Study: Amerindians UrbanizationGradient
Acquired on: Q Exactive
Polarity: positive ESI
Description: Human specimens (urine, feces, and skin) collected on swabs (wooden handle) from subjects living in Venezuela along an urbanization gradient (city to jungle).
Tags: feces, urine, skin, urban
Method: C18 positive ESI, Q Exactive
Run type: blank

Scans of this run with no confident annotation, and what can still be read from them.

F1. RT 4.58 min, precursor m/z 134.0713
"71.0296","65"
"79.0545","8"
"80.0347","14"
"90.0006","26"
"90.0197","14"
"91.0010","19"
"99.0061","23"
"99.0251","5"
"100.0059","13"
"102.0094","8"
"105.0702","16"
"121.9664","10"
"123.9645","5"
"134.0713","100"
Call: C7H8N3+; most likely C7H7N3 as [M+H]+. No structure assigned. Much of the strong signal is not assigned to this ion.

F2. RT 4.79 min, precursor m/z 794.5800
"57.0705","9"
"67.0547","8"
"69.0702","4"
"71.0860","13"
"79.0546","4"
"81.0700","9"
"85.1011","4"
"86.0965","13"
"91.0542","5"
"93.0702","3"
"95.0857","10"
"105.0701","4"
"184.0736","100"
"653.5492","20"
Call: A weak lead: SM 39:7;O3, C44H77N2O7P, [M+NH4]+.
Assigned peaks: 57.0705 C4H9+; 67.0547 C5H7+; 71.0860 C5H11+; 79.0546 C6H7+; 81.0700 C6H9+; 86.0965 C5H12N+; 91.0542 C7H7+; 95.0857 C7H11+; 184.0736 C5H15NO4P+

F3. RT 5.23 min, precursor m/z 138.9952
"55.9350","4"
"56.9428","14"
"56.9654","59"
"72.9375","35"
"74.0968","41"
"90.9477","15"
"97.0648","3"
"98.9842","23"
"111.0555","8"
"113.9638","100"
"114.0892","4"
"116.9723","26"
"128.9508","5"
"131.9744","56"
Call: Likely inorganic or metal-containing ion.

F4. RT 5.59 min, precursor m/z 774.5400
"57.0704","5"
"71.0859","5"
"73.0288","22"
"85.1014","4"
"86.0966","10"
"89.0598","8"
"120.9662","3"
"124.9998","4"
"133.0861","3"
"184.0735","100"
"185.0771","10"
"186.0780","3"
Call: Tentative composition C45H77NO7P+. Class: Glycerophospholipids. A better scan would help confirm this.
Assigned peaks: 57.0704 C4H9+; 71.0859 C5H11+; 73.0288 C3H5O2+; 86.0966 C5H12N+; 184.0735 C5H15NO4P+

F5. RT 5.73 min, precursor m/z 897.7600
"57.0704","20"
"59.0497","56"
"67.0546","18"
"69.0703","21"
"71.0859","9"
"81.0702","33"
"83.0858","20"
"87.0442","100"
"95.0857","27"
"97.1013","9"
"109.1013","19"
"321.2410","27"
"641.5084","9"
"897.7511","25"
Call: Tentative composition C55H102NaO7+.
Assigned peaks: 57.0704 C4H9+; 59.0497 C3H7O+; 67.0546 C5H7+; 69.0703 C5H9+; 71.0859 C5H11+; 81.0702 C6H9+; 83.0858 C6H11+; 87.0442 C4H7O2+; 95.0857 C7H11+; 97.1013 C7H13+; 109.1013 C8H13+; 641.5084 C39H70NaO5+; 897.7511 precursor

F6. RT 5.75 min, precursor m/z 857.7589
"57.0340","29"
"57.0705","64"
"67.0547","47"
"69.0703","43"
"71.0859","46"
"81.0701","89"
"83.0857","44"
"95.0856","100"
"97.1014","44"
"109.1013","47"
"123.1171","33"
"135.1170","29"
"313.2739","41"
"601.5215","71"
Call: C55H101O6+; most likely C55H100O6 as [M+H]+. No structure assigned.
Assigned peaks: 57.0340 C3H5O+; 57.0705 C4H9+; 67.0547 C5H7+; 69.0703 C5H9+; 71.0859 C5H11+; 81.0701 C6H9+; 83.0857 C6H11+; 95.0856 C7H11+; 97.1014 C7H13+; 109.1013 C8H13+; 123.1171 C9H15+; 135.1170 C10H15+; 313.2739 C19H37O3+; 601.5215 C39H69O4+

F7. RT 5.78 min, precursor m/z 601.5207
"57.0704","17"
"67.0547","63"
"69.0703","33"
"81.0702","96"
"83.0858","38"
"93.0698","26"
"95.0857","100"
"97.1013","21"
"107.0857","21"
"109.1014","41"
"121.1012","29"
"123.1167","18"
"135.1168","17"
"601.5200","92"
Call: C39H69O4+; most likely C39H70O5 as [M+H-H2O]+. No structure assigned. Class: Glycerolipids.
Assigned peaks: 57.0704 C4H9+; 67.0547 C5H7+; 69.0703 C5H9+; 81.0702 C6H9+; 83.0858 C6H11+; 93.0698 C7H9+; 95.0857 C7H11+; 97.1013 C7H13+; 107.0857 C8H11+; 109.1014 C8H13+; 121.1012 C9H13+; 123.1167 C9H15+; 135.1168 C10H15+; 601.5200 precursor

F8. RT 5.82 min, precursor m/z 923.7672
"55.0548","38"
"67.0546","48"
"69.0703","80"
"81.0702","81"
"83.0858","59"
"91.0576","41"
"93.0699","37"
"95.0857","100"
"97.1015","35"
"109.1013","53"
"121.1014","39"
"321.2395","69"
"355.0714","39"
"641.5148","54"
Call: Tentative composition C57H104NaO7+.
Assigned peaks: 55.0548 C4H7+; 67.0546 C5H7+; 69.0703 C5H9+; 81.0702 C6H9+; 83.0858 C6H11+; 93.0699 C7H9+; 95.0857 C7H11+; 97.1015 C7H13+; 109.1013 C8H13+; 121.1014 C9H13+; 321.2395 C18H34NaO3+

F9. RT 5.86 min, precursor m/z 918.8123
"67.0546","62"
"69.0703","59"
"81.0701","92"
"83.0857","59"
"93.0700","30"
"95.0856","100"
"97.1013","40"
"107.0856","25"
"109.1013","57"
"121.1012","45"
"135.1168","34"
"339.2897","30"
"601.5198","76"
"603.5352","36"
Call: Tentative composition C57H108NO7+.
Assigned peaks: 67.0546 C5H7+; 69.0703 C5H9+; 81.0701 C6H9+; 83.0857 C6H11+; 93.0700 C7H9+; 95.0856 C7H11+; 97.1013 C7H13+; 107.0856 C8H11+; 109.1013 C8H13+; 121.1012 C9H13+; 135.1168 C10H15+; 339.2897 C21H39O3+; 601.5198 C39H69O4+; 603.5352 C39H71O4+

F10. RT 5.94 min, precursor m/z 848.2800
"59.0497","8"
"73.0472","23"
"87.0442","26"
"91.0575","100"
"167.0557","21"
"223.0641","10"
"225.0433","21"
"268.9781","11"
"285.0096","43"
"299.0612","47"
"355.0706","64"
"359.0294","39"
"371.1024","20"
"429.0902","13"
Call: Likely siloxane background ion.

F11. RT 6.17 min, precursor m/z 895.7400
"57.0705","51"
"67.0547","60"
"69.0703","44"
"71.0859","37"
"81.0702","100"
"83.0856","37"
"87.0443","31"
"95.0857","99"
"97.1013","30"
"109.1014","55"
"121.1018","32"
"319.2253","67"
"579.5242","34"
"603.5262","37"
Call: Tentative composition C55H100NaO7+.
Assigned peaks: 57.0705 C4H9+; 67.0547 C5H7+; 69.0703 C5H9+; 71.0859 C5H11+; 81.0702 C6H9+; 83.0856 C6H11+; 87.0443 C4H7O2+; 95.0857 C7H11+; 97.1013 C7H13+; 109.1014 C8H13+; 121.1018 C9H13+

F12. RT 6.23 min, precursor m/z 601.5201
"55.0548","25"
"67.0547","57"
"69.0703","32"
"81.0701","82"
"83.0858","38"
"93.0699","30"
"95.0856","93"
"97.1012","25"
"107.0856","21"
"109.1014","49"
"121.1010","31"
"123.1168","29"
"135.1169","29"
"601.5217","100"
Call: C39H69O4+; most likely C39H70O5 as [M+H-H2O]+. No structure assigned. Class: Glycerolipids.
Assigned peaks: 55.0548 C4H7+; 67.0547 C5H7+; 69.0703 C5H9+; 81.0701 C6H9+; 83.0858 C6H11+; 93.0699 C7H9+; 95.0856 C7H11+; 97.1012 C7H13+; 107.0856 C8H11+; 109.1014 C8H13+; 121.1010 C9H13+; 123.1168 C9H15+; 135.1169 C10H15+; 601.5217 precursor

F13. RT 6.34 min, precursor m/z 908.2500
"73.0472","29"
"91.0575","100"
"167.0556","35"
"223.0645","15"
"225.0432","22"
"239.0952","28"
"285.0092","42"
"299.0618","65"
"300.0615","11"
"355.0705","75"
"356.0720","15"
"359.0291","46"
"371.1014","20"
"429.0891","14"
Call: Likely siloxane background ion.

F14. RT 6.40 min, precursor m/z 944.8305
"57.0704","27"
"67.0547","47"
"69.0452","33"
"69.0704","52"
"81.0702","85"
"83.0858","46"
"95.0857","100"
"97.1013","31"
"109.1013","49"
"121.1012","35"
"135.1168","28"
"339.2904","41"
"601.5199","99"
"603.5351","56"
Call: Fragments with one fitting formula: 135.1168 C10H15+, 121.1012 C9H13+, 109.1013 C8H13+, 97.1013 C7H13+, 95.0857 C7H11+, 83.0858 C6H11+, 81.0702 C6H9+, 69.0704 C5H9+, 69.0452 C3H5N2+, 67.0547 C5H7+, 57.0704 C4H9+. No confident formula. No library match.

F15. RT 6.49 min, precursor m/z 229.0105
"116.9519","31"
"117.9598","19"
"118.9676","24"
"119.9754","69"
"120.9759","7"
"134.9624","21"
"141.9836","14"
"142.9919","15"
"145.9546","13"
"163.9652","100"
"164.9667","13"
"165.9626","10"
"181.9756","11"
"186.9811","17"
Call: Likely inorganic or metal-containing ion.

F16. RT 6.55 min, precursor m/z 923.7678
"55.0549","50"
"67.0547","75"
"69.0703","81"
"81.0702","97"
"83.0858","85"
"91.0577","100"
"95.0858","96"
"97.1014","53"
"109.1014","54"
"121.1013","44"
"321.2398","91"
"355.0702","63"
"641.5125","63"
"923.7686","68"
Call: Tentative composition C57H104NaO7+. Another ion of the same compound would help confirm this.
Assigned peaks: 55.0549 C4H7+; 67.0547 C5H7+; 69.0703 C5H9+; 81.0702 C6H9+; 83.0858 C6H11+; 95.0858 C7H11+; 97.1014 C7H13+; 109.1014 C8H13+; 121.1013 C9H13+; 321.2398 C18H34NaO3+; 923.7686 precursor

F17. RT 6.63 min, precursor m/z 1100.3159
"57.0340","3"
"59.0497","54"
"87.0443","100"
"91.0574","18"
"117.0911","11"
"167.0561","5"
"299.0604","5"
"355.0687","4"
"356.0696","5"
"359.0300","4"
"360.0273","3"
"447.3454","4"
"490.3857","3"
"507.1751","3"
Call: Fragments with one fitting formula: 87.0443 C4H7O2+, 59.0497 C3H7O+. No confident formula. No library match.

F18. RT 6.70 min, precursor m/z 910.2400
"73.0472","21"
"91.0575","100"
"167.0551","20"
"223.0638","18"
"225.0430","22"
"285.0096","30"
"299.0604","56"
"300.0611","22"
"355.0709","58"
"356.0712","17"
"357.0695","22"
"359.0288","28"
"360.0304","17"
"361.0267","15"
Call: Likely siloxane background ion.

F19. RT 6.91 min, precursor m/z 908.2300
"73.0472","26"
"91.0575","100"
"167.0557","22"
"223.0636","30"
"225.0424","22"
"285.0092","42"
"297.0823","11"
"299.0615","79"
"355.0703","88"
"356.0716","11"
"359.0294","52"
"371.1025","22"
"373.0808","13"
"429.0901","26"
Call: Likely siloxane background ion.

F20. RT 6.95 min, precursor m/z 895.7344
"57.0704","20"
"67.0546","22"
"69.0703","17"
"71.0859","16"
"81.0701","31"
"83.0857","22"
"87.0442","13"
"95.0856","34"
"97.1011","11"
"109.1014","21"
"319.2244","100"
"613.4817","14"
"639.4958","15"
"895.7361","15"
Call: Tentative composition C55H100NaO7+.
Assigned peaks: 57.0704 C4H9+; 67.0546 C5H7+; 69.0703 C5H9+; 71.0859 C5H11+; 81.0701 C6H9+; 83.0857 C6H11+; 87.0442 C4H7O2+; 95.0856 C7H11+; 97.1011 C7H13+; 109.1014 C8H13+; 319.2244 C18H32NaO3+; 639.4958 C39H68NaO5+; 895.7361 precursor

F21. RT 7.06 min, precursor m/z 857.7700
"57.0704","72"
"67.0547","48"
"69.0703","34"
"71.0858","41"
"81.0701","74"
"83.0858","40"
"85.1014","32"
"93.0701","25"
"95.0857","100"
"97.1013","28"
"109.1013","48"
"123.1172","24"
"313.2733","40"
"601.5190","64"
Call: Fragments with one fitting formula: 123.1172 C9H15+, 109.1013 C8H13+, 97.1013 C7H13+, 95.0857 C7H11+, 93.0701 C7H9+, 85.1014 C6H13+, 83.0858 C6H11+, 81.0701 C6H9+, 71.0858 C5H11+, 69.0703 C5H9+, 67.0547 C5H7+, 57.0704 C4H9+. No confident formula. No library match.

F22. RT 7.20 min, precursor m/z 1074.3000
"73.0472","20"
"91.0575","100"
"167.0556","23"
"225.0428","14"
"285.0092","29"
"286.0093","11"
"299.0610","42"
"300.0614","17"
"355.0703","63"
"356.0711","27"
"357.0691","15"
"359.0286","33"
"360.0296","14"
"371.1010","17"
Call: Likely siloxane background ion.

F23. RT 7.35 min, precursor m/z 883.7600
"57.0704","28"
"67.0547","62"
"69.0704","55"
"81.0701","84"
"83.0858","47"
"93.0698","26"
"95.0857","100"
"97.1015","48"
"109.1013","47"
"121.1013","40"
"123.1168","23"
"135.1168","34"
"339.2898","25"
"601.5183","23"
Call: Tentative composition C55H102NaO6+.

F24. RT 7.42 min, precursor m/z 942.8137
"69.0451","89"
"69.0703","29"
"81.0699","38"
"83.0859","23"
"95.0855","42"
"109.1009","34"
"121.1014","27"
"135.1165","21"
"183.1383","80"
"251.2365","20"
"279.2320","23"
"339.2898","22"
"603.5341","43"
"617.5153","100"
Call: Fragments with one fitting formula: 135.1165 C10H15+, 121.1014 C9H13+, 109.1009 C8H13+, 95.0855 C7H11+, 83.0859 C6H11+, 81.0699 C6H9+, 69.0703 C5H9+, 69.0451 C3H5N2+. No confident formula. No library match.

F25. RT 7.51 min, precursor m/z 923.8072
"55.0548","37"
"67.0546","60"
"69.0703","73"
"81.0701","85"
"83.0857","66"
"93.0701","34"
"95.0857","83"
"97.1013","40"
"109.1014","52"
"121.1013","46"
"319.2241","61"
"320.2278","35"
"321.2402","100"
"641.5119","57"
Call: Tentative composition C60H107O6+.
Assigned peaks: 55.0548 C4H7+; 67.0546 C5H7+; 69.0703 C5H9+; 81.0701 C6H9+; 83.0857 C6H11+; 93.0701 C7H9+; 95.0857 C7H11+; 97.1013 C7H13+; 109.1014 C8H13+; 121.1013 C9H13+; 641.5119 C41H69O5+

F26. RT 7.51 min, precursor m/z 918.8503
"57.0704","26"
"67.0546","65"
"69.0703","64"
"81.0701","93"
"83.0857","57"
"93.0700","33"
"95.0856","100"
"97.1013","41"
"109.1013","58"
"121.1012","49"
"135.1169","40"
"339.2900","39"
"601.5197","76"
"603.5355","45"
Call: Fragments with one fitting formula: 135.1169 C10H15+, 121.1012 C9H13+, 109.1013 C8H13+, 97.1013 C7H13+, 95.0856 C7H11+, 93.0700 C7H9+, 83.0857 C6H11+, 81.0701 C6H9+, 69.0703 C5H9+, 67.0546 C5H7+, 57.0704 C4H9+. No confident formula. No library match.

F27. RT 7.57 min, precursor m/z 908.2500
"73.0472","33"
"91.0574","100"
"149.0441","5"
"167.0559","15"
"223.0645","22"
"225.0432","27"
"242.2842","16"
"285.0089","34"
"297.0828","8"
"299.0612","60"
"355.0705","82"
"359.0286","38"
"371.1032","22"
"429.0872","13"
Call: Likely siloxane background ion.

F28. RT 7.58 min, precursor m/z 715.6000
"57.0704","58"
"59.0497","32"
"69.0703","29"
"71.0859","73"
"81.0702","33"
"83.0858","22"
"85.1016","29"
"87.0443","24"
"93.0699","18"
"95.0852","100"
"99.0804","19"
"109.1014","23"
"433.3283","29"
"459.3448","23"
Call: Fragments with one fitting formula: 109.1014 C8H13+, 95.0852 C7H11+, 93.0699 C7H9+, 87.0443 C4H7O2+, 85.1016 C6H13+, 83.0858 C6H11+, 81.0702 C6H9+, 71.0859 C5H11+, 69.0703 C5H9+, 59.0497 C3H7O+, 57.0704 C4H9+. Ranked ion formulas (unconfirmed): C44H79N2O5+ 0.09. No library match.

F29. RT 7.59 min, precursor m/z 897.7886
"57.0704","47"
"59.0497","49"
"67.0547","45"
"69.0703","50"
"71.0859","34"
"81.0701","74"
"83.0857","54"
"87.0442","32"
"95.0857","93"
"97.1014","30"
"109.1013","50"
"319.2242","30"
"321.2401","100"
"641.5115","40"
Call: Fragments with one fitting formula: 109.1013 C8H13+, 97.1014 C7H13+, 95.0857 C7H11+, 87.0442 C4H7O2+, 83.0857 C6H11+, 81.0701 C6H9+, 71.0859 C5H11+, 69.0703 C5H9+, 67.0547 C5H7+, 59.0497 C3H7O+, 57.0704 C4H9+. No confident formula. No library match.
